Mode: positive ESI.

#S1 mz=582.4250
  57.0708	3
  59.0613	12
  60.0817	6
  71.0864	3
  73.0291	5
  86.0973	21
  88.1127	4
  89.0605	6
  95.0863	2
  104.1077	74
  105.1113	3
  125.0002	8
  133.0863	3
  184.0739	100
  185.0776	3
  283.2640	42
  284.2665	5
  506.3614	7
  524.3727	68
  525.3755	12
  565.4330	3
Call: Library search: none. No formula scored well. Low-mass fragments fit 104.1077 C5H14NO+, 89.0605 C4H9O2+, 86.0973 C5H12N+, 60.0817 C3H10N+, 59.0613 C2H7N2+. Possible markers: 104.1077 (choline). RT = 5.2 min

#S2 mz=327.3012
  55.0551	4 (C4H7+)
  57.0707	5 (C4H9+)
  59.0613	2
  67.0551	2
  69.0706	6 (C5H9+)
  70.0661	11 (C4H8N+)
  71.0863	4 (C5H11+)
  81.0707	9 (C6H9+)
  83.0864	4 (C6H11+)
  85.0404	5 (C3H5N2O+)
  85.0656	37 (C5H9O+)
  91.9323	5
  95.0865	13 (C7H11+)
  97.1021	5 (C7H13+)
  103.0763	2
  109.1021	5 (C8H13+)
  252.2697	5 (C17H34N+ (C2H5NO2 lost))
  295.2751	77 (C18H35N2O+ (CH4O lost))
  296.2777	10
  298.3126	2
  310.3115	22
  327.3015	100 (precursor)
Call: C19H39N2O2+; most likely C19H38N2O2 as [M+H]+. No structure assigned. RT = 5.2 min

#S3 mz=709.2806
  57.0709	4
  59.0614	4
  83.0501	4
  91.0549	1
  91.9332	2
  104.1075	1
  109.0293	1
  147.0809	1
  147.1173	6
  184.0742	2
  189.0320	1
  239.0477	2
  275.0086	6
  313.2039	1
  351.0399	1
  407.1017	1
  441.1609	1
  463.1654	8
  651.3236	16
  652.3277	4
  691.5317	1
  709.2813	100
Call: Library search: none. No formula scored well. Low-mass fragments fit 59.0614 C2H7N2+, 57.0709 C4H9+. RT = 5.2 min

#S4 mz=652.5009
  55.0551	2
  59.0613	3
  67.0551	3
  69.0707	6 (C5H9+)
  81.0706	3
  83.0863	5 (C6H11+)
  89.0605	13
  95.0863	5 (C7H11+)
  97.1019	3
  99.0270	3
  109.1017	2
  133.0863	6
  184.0739	7
  309.2794	100 (C20H37O2+)
  310.2827	14
  541.1599	2
  635.4734	8 (C34H67O10+ (NH3 lost))
  636.4783	2
  652.5045	7 (precursor)
Call: Tentatively CCCCCCCCC=CCCCCCCCC(=O)OCCOCCOCCOCCOCCOCCOCCOCCO or a related isomer (C34H66O10, [M+NH4]+). RT = 5.2 min.
Ranked candidates for C34H66O10 [M+NH4]+: CCCCCCCCC=CCCCCCCCC(=O)OCCOCCOCCOCCOCCOCCOCCOCCO (0.58); something else (0.42)

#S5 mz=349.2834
  57.0708	30 (C4H9+)
  67.0551	15 (C5H7+)
  69.0707	19 (C5H9+)
  71.0864	34 (C5H11+)
  81.0707	21 (C6H9+)
  83.0864	17 (C6H11+)
  85.1021	21 (C6H13+)
  91.9304	13
  95.0862	23 (C7H11+)
  97.1020	15 (C7H13+)
  109.1017	11 (C8H13+)
  111.1173	4 (C8H15+)
  113.0602	4 (C6H9O2+)
  123.1172	4 (C9H15+)
  171.1207	4
  239.2377	19 (C16H31O+ (C3H7N2NaO lost))
  240.2386	6
  245.2263	4
  304.2616	10 (C18H35NNaO+ (CH3NO lost))
  313.2746	52
  314.2776	26
  349.2832	100 (precursor)
Call: C19H38N2NaO2+; most likely C19H38N2O2 as [M+Na]+. No structure assigned. This ion alone may not settle the call. RT = 5.2 min

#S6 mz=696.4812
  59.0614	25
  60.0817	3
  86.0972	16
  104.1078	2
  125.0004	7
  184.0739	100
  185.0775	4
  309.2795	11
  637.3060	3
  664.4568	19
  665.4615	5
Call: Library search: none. No formula scored well. Neutral losses: CH4O to 664.4568. Low-mass fragments fit 86.0972 C5H12N+, 59.0614 C2H7N2+. RT = 5.2 min

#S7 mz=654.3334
  57.0708	11 (C4H9+)
  83.0500	11 (C5H7O+)
  89.0605	2
  91.0550	3
  147.1172	17 (C11H15+)
  251.0470	3
  260.9930	5 (C5H11O8P2+)
  309.2794	9 (C20H37O2+)
  310.2827	10
  337.0242	25
  393.0872	17 (C15H23O8P2+)
  469.1168	3
  525.1824	4 (C25H35O8P2+ (C8H19N lost))
  581.2448	6 (C29H43O8P2+ (C4H11N lost))
  637.3068	100 (C33H51O8P2+ (NH3 lost))
  638.3104	25
Call: Tentatively CC(C)(C)c1ccc(OP2(=O)OCC3(CO2)COP(=O)(Oc2ccc(C(C)(C)C)cc2C(C)(C)C)OC3)c(C(C)(C)C)c1 (C33H50O8P2, [M+NH4]+). RT = 5.3 min.
Ranked candidates for C33H50O8P2 [M+NH4]+: CC(C)(C)c1ccc(OP2(=O)OCC3(CO2)COP(=O)(Oc2ccc(C(C)(C)C)cc2C(C)(C)C)OC3)c(C(C)(C)C)c1 (0.62); something else (0.38)

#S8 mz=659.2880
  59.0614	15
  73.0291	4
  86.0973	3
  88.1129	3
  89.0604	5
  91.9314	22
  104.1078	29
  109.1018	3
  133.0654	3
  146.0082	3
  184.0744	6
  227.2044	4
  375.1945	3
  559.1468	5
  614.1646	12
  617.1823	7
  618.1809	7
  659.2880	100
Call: Tentative composition C33H50NaO8P2+. This ion alone may not settle the call. RT = 5.3 min

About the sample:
Mass spectrometer: Q-Exactive
Preparation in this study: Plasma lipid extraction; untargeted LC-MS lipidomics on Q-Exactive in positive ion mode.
Sample metadata: run type: pooled QC
Dataset: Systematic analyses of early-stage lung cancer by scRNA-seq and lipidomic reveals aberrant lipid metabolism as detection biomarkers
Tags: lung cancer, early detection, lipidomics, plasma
